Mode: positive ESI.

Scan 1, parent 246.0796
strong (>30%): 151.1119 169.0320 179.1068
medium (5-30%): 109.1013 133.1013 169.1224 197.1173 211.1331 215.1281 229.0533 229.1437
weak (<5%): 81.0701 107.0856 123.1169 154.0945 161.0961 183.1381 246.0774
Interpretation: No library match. No formula scored well. Precursor loses NH3 to 229.0533. By mass alone: 151.1119 C10H15O+, 109.1013 C8H13+. Retention time: 7.6 min.

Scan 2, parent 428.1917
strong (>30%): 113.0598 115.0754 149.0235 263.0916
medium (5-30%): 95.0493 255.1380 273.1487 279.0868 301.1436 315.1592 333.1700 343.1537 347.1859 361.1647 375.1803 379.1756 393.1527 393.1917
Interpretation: Tentative composition C20H30NO9+. Retention time: 7.9 min.
Peak assignments: 95.0493 C6H7O+ | 113.0598 C6H9O2+ | 115.0754 C6H11O2+ | 149.0235 C8H5O3+ | 255.1380 C17H19O2+ | 263.0916 C14H15O5+ | 273.1487 C17H21O3+ | 279.0868 C14H15O6+ | 301.1436 C18H21O4+ | 315.1592 C19H23O4+ | 333.1700 C19H25O5+ (loss of CH5NO4)

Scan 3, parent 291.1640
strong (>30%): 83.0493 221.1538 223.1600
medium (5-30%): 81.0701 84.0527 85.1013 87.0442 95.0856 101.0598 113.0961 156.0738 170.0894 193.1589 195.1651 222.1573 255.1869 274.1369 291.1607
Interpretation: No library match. No formula scored well. Precursor loses NH3 to 274.1369, HCl to 255.1869. By mass alone: 113.0961 C7H13O+, 101.0598 C5H9O2+, 95.0856 C7H11+, 87.0442 C4H7O2+, 85.1013 C6H13+, 83.0493 C5H7O+, 81.0701 C6H9+. Retention time: 8.1 min.

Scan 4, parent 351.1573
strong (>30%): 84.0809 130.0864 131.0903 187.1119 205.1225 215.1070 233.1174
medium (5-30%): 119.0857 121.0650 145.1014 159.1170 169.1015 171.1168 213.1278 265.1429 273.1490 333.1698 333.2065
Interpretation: Probably not a sample metabolite as such: calcium adduct ion, CaC13H29NO7+. Retention time: 8.4 min.

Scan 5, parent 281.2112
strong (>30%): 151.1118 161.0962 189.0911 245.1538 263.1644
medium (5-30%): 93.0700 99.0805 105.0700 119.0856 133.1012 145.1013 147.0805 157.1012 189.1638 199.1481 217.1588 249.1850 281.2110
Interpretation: Tentative composition C17H29O3+. Some main peaks are unassigned, so the spectrum may be mixed. Retention time: 8.4 min.

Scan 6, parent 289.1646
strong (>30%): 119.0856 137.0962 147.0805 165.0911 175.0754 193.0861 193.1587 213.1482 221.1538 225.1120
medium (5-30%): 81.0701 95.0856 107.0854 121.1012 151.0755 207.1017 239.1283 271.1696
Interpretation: Tentatively trimethyl octane-1,1,8-tricarboxylate, COC(=O)CCCCCCCC(C(=O)OC)C(=O)OC or a related isomer (C14H24O6, [M+H]+). Retention time: 8.7 min.
Chance of each structure for C14H24O6 [M+H]+: trimethyl octane-1,1,8-tricarboxylate, COC(=O)CCCCCCCC(C(=O)OC)C(=O)OC (0.12) | other (0.88)
Peak assignments: 81.0701 C6H9+ | 95.0856 C7H11+ | 107.0854 C8H11+ | 119.0856 C9H11+ | 121.1012 C9H13+ | 137.0962 C9H13O+ | 147.0805 C10H11O+ | 151.0755 C9H11O2+ | 175.0754 C11H11O2+ | 193.0861 C11H13O3+ (loss of C3H12O3) | 193.1587 C13H21O+ (loss of CH4O5) | 207.1017 C12H15O3+ (loss of C2H10O3) | 213.1482 C12H21O3+ (loss of C2H4O3) | 225.1120 C12H17O4+ (loss of C2H8O2) | 239.1283 C13H19O4+ (loss of CH6O2)

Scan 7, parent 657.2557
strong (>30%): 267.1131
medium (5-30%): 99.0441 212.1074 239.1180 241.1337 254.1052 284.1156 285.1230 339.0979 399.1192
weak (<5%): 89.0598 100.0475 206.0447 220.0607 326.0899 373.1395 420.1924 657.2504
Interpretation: Tentative composition C35H37N4O9+. Retention time: 8.8 min.
Peak assignments: 99.0441 C5H7O2+ | 212.1074 C14H14NO+ | 239.1180 C15H15N2O+ | 241.1337 C15H17N2O+ | 254.1052 C15H14N2O2+• | 267.1131 C16H15N2O2+ | 285.1230 C16H17N2O3+ | 339.0979 C18H15N2O5+ | 399.1192 C20H19N2O7+ | 420.1924 C24H26N3O4+ | 657.2504 C35H37N4O9+ (precursor)

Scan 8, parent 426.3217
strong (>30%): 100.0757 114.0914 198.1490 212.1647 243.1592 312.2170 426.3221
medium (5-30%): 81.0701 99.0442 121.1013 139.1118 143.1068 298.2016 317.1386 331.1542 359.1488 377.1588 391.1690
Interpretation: Tentative composition C24H44NO5+. Retention time: 8.8 min.
Peak assignments: 81.0701 C6H9+ | 99.0442 C5H7O2+ | 100.0757 C5H10NO+ | 114.0914 C6H12NO+ | 121.1013 C9H13+ | 139.1118 C9H15O+ | 143.1068 C8H15O2+ | 198.1490 C11H20NO2+ | 212.1647 C12H22NO2+ | 243.1592 C13H23O4+ | 298.2016 C16H28NO4+ | 312.2170 C17H30NO4+ | 426.3221 C24H44NO5+ (precursor)

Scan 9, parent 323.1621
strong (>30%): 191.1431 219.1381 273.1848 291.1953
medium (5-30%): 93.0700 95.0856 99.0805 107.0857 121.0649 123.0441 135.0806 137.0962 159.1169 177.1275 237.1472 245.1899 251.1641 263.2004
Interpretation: Tentative composition C19H24NaO3+. This ion alone may not settle the call. Retention time: 8.9 min.
Peak assignments: 93.0700 C7H9+ | 95.0856 C7H11+ | 99.0805 C6H11O+ | 107.0857 C8H11+ | 121.0649 C8H9O+ | 123.0441 C7H7O2+ | 135.0806 C9H11O+ | 137.0962 C9H13O+ | 159.1169 C12H15+ | 177.1275 C12H17O+ | 191.1431 C13H19O+ | 219.1381 C14H19O2+ | 251.1641 C15H23O3+ (loss of C4HNa)

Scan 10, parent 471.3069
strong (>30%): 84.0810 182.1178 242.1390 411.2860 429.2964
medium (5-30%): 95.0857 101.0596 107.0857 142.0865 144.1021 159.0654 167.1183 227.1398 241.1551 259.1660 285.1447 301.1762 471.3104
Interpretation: C24H43N2O7+; most likely C24H42N2O7 as [M+H]+. No structure assigned. Likely class: Carboxylic acids and derivatives. Retention time: 9.1 min.
Peak assignments: 84.0810 C5H10N+ | 95.0857 C7H11+ | 101.0596 C5H9O2+ | 107.0857 C8H11+ | 142.0865 C7H12NO2+ | 144.1021 C7H14NO2+ | 159.0654 C7H11O4+ | 167.1183 C9H15N2O+ | 182.1178 C10H16NO2+ | 227.1398 C11H19N2O3+ | 241.1551 C12H21N2O3+ | 242.1390 C12H20NO4+ | 259.1660 C12H23N2O4+ | 285.1447 C13H21N2O5+ | 301.1762 C14H25N2O5+ | 411.2860 C22H39N2O5+ (loss of C2H4O2) | 429.2964 C22H41N2O6+ (loss of C2H2O) | 471.3104 C24H43N2O7+ (precursor)

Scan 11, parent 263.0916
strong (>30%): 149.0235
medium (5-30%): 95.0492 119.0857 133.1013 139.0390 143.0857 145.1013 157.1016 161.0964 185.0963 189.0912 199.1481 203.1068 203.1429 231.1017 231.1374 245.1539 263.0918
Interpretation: Tentative composition C14H15O5+. Retention time: 9.2 min.
Peak assignments: 95.0492 C6H7O+ | 119.0857 C9H11+ | 133.1013 C10H13+ | 139.0390 C7H7O3+ | 143.0857 C11H11+ | 145.1013 C11H13+ | 149.0235 C8H5O3+ | 157.1016 C12H13+ | 161.0964 C11H13O+ | 185.0963 C13H13O+ (loss of CH2O4) | 189.0912 C12H13O2+ (loss of C2H2O3) | 263.0918 C14H15O5+ (precursor)

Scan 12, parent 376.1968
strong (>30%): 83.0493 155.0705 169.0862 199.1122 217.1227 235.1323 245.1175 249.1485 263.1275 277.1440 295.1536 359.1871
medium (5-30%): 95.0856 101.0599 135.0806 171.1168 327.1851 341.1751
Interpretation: Tentative composition C17H30NO8+. Retention time: 9.2 min.
Peak assignments: 83.0493 C5H7O+ | 95.0856 C7H11+ | 101.0599 C5H9O2+ | 135.0806 C9H11O+ | 155.0705 C8H11O3+ | 169.0862 C9H13O3+ | 171.1168 C13H15+ | 199.1122 C14H15O+ | 217.1227 C14H17O2+ | 235.1323 C14H19O3+ | 245.1175 C15H17O3+ | 249.1485 C15H21O3+ | 263.1275 C15H19O4+ | 277.1440 C16H21O4+ (loss of CH9NO4) | 295.1536 C16H23O5+ (loss of CH7NO3)

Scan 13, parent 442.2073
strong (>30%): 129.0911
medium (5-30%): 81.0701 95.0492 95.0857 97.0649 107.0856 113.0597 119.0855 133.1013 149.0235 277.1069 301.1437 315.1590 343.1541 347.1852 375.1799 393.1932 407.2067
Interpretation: Tentative composition C21H32NO9+. Retention time: 9.3 min.
Peak assignments: 81.0701 C6H9+ | 95.0492 C6H7O+ | 95.0857 C7H11+ | 97.0649 C6H9O+ | 107.0856 C8H11+ | 113.0597 C6H9O2+ | 119.0855 C9H11+ | 129.0911 C7H13O2+ | 133.1013 C10H13+ | 149.0235 C8H5O3+ | 277.1069 C15H17O5+ | 301.1437 C18H21O4+ | 315.1590 C19H23O4+ | 343.1541 C20H23O5+ (loss of CH9NO4) | 347.1852 C20H27O5+ (loss of CH5NO4)

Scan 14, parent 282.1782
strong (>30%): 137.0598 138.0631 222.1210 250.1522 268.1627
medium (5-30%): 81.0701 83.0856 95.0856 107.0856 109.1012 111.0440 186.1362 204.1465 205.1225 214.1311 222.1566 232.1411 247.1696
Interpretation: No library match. No formula scored well. Precursor loses CH4O to 250.1522, C2H4O2 to 222.1566. By mass alone: 109.1012 C8H13+, 95.0856 C7H11+, 83.0856 C6H11+, 81.0701 C6H9+. Retention time: 9.4 min.

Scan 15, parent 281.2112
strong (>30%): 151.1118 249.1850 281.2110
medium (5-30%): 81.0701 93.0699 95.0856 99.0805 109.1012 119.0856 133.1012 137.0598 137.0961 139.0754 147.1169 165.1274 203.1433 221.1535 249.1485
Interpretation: C17H29O3+; most likely C17H28O3 as [M+H]+. No structure assigned. Retention time: 9.4 min.
Peak assignments: 81.0701 C6H9+ | 93.0699 C7H9+ | 95.0856 C7H11+ | 99.0805 C6H11O+ | 109.1012 C8H13+ | 119.0856 C9H11+ | 133.1012 C10H13+ | 137.0598 C8H9O2+ | 137.0961 C9H13O+ | 139.0754 C8H11O2+ | 147.1169 C11H15+ | 151.1118 C10H15O+ | 165.1274 C11H17O+ | 203.1433 C14H19O+ (loss of C3H10O2) | 221.1535 C14H21O2+ (loss of C3H8O) | 249.1850 C16H25O2+ (loss of CH4O) | 281.2110 C17H29O3+ (precursor)

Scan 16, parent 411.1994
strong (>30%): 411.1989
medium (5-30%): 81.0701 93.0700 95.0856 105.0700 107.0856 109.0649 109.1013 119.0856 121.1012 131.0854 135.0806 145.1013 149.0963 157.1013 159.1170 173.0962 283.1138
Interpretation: Tentative composition C19H32NaO8+. This ion alone may not settle the call. Retention time: 9.5 min.
Peak assignments: 81.0701 C6H9+ | 93.0700 C7H9+ | 95.0856 C7H11+ | 105.0700 C8H9+ | 107.0856 C8H11+ | 109.0649 C7H9O+ | 109.1013 C8H13+ | 119.0856 C9H11+ | 121.1012 C9H13+ | 131.0854 C10H11+ | 135.0806 C9H11O+ | 145.1013 C11H13+ | 149.0963 C10H13O+ | 157.1013 C12H13+ | 159.1170 C12H15+ | 173.0962 C12H13O+ | 411.1989 C19H32NaO8+ (precursor)

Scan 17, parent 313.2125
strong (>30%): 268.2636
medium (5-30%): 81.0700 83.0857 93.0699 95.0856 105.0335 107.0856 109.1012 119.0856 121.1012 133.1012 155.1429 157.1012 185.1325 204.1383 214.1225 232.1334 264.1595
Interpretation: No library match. No formula scored well. By mass alone: 155.1429 C10H19O+, 133.1012 C10H13+, 121.1012 C9H13+, 119.0856 C9H11+, 109.1012 C8H13+, 107.0856 C8H11+, 95.0856 C7H11+, 93.0699 C7H9+, 83.0857 C6H11+, 81.0700 C6H9+. Retention time: 9.5 min.

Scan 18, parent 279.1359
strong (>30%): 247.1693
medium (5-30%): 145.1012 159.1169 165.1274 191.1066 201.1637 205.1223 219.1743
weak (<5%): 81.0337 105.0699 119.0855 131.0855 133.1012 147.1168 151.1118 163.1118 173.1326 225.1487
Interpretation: Tentative composition C14H24KO3+. This ion alone may not settle the call. Some main peaks are unassigned, so the spectrum may be mixed. Retention time: 9.6 min.

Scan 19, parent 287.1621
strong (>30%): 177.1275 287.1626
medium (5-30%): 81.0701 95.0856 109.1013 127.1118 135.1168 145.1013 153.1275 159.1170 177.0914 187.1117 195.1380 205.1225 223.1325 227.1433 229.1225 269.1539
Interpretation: Tentative composition C16H24NaO3+. This ion alone may not settle the call. Retention time: 9.6 min.
Peak assignments: 81.0701 C6H9+ | 95.0856 C7H11+ | 109.1013 C8H13+ | 127.1118 C8H15O+ | 135.1168 C10H15+ | 145.1013 C11H13+ | 153.1275 C10H17O+ | 159.1170 C12H15+ | 177.0914 C11H13O2+ | 177.1275 C12H17O+ | 187.1117 C13H15O+ | 195.1380 C12H19O2+ (loss of C4H5NaO) | 205.1225 C13H17O2+ (loss of C3H7NaO) | 223.1325 C13H19O3+ (loss of C3H5Na) | 227.1433 C16H19O+ (loss of H5NaO2) | 287.1626 C16H24NaO3+ (precursor)

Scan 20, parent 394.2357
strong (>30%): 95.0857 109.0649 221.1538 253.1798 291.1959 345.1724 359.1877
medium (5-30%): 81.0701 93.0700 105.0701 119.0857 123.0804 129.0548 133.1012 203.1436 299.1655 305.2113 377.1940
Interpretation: Tentative composition C19H37ClNO5+. A better scan would help confirm this. Retention time: 9.8 min.
Peak assignments: 81.0701 C6H9+ | 93.0700 C7H9+ | 95.0857 C7H11+ | 105.0701 C8H9+ | 109.0649 C7H9O+ | 119.0857 C9H11+ | 123.0804 C8H11O+ | 129.0548 C6H9O3+ | 133.1012 C10H13+ | 203.1436 C14H19O+ | 299.1655 C16H26ClNO2+•

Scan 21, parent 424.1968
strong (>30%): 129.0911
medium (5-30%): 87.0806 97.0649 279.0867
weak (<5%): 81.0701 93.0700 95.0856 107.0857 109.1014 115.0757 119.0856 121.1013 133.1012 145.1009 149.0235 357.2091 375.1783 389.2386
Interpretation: Tentative composition C21H30NO8+. Retention time: 9.9 min.
Peak assignments: 87.0806 C5H11O+ | 97.0649 C6H9O+ | 129.0911 C7H13O2+ | 279.0867 C14H15O6+

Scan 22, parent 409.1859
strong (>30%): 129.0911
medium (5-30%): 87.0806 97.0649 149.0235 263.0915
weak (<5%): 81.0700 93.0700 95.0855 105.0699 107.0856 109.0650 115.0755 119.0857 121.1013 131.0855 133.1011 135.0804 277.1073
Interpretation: C21H29O8+; most likely C21H28O8 as [M+H]+. No structure assigned. Retention time: 10.0 min.
Chance of each structure for C21H28O8 [M+H]+: COC(=O)CCCCCOC(=O)c1ccccc1C(=O)OCCCCCC(=O)O (in silico) (0.10) | other (0.90)
Peak assignments: 87.0806 C5H11O+ | 97.0649 C6H9O+ | 129.0911 C7H13O2+ | 149.0235 C8H5O3+ | 263.0915 C14H15O5+

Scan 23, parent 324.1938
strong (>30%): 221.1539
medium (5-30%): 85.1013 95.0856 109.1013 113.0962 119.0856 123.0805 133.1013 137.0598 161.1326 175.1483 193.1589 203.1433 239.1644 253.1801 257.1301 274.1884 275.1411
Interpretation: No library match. Candidate ion formulas, none certain: C14H31NO5P+ (score 0.42, explains 96%). By mass alone: 161.1326 C12H17+, 137.0598 C8H9O2+, 133.1013 C10H13+, 123.0805 C8H11O+, 119.0856 C9H11+, 113.0962 C7H13O+, 109.1013 C8H13+, 95.0856 C7H11+, 85.1013 C6H13+. Retention time: 10.0 min.

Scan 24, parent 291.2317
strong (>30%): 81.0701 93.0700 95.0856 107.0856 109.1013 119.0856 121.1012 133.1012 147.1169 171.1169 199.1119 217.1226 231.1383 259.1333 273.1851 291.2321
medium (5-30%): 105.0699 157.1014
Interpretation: Composition C19H31O2+; not identified further. Retention time: 10.2 min.
Peak assignments: 81.0701 C6H9+ | 93.0700 C7H9+ | 95.0856 C7H11+ | 105.0699 C8H9+ | 107.0856 C8H11+ | 109.1013 C8H13+ | 119.0856 C9H11+ | 121.1012 C9H13+ | 133.1012 C10H13+ | 147.1169 C11H15+ | 157.1014 C12H13+ | 291.2321 C19H31O2+ (precursor)

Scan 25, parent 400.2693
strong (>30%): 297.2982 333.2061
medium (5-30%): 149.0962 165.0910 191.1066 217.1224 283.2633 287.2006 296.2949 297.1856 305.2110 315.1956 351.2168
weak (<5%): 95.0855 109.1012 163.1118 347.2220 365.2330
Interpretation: Tentative composition C21H38NO6+. Retention time: 10.2 min.
Peak assignments: 95.0855 C7H11+ | 109.1012 C8H13+ | 149.0962 C10H13O+ | 163.1118 C11H15O+ | 165.0910 C10H13O2+ | 191.1066 C12H15O2+ | 217.1224 C14H17O2+ | 283.2633 C18H35O2+ | 287.2006 C19H27O2+ | 297.1856 C20H25O2+ | 305.2110 C19H29O3+ (loss of C2H9NO3) | 315.1956 C20H27O3+ (loss of CH11NO3) | 333.2061 C20H29O4+ (loss of CH9NO2) | 347.2220 C21H31O4+ (loss of 2 H2O + NH3) | 351.2168 C20H31O5+ (loss of CH7NO) | 365.2330 C21H33O5+ (loss of H2O + NH3)

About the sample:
Source given for the study: environmental samples
MS platform: Q Exactive
Study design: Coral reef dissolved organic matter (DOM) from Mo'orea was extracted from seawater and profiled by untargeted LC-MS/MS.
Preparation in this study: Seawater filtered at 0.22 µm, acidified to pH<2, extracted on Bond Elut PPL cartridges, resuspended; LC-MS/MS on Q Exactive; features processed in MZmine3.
Setting: coral reef, Mo'orea
Method: Q Exactive LC-MS/MS, PPL extract
Material: seawater DOM (PPL extract)
Dataset: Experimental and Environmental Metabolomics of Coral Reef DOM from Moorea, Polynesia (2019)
